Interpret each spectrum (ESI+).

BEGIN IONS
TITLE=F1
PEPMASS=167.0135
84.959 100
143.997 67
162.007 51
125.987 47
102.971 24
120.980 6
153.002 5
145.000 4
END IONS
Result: Likely manganese adduct ion: MnC6H10NO+. RT = 882 s

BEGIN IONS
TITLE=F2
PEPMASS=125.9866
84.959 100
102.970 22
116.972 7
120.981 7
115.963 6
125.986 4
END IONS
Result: Likely calcium adduct ion: CaC3H4NO2+. RT = 882 s

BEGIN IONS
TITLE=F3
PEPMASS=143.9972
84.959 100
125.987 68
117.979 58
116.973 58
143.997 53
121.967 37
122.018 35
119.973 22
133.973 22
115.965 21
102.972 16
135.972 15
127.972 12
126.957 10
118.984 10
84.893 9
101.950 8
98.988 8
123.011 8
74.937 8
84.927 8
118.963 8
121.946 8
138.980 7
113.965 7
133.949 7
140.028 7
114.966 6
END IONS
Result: Reads as inorganic or metal-containing ion. RT = 883 s

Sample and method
Source: Citrus sinensis
Instrument: maXis 4G
Preparation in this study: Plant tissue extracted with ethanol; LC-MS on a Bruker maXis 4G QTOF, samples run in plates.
Genotype: rootstock: Sour Orange
Health: Sick
Strain: Parson Brown
Material: Budwood
Hlb disease rating: 4.5
Title: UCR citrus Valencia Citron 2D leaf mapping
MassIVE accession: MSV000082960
